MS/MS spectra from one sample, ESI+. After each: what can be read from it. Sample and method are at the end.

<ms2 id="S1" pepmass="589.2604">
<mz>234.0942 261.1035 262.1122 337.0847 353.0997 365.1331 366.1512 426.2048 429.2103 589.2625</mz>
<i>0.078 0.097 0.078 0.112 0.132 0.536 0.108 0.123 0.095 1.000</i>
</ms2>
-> Formula: undetermined. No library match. RT = 4.5 min

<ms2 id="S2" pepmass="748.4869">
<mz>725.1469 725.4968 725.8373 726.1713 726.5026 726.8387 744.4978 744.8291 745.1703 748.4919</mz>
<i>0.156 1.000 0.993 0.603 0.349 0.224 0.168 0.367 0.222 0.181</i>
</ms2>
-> Formula: undetermined. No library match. RT = 10.9 min

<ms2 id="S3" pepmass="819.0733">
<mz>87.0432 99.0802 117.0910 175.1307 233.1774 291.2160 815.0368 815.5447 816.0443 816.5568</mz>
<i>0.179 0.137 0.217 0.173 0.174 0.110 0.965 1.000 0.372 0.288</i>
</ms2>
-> Small ions: 117.0910 C6H13O2+, 87.0432 C4H7O2+. Formula: undetermined. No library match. RT = 9.0 min

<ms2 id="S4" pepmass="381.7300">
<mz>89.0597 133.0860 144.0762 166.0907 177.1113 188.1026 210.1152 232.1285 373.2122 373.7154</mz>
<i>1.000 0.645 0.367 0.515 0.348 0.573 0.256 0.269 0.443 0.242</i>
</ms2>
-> Small ions: 144.0762 C5H10N3O2+, 133.0860 C6H13O3+, 89.0597 C4H9O2+. Formula: undetermined. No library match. RT = 3.0 min

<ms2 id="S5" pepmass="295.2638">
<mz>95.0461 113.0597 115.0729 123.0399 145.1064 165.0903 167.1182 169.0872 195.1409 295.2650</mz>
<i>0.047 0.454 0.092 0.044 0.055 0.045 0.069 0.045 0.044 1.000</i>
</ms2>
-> Small ions: 113.0597 C6H9O2+. Formula: undetermined. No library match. RT = 7.4 min

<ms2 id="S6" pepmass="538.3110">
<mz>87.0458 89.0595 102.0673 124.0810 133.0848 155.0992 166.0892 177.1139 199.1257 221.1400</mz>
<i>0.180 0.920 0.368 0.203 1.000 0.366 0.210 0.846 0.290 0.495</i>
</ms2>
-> Small ions: 89.0595 C4H9O2+. Formula: undetermined. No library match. RT = 3.4 min

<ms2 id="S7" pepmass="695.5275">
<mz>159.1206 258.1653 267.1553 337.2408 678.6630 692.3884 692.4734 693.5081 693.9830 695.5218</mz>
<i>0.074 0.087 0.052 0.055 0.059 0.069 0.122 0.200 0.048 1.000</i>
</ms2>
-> Best ion formula, uncertain: C44H71O6+. Another ion of the same compound would help confirm this. RT = 8.7 min

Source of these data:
Source: Homo sapiens
Instrument: maXis
Study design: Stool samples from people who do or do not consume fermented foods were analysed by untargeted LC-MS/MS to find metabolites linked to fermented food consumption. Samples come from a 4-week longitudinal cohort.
Material: feces
Title: Danone fermentation study
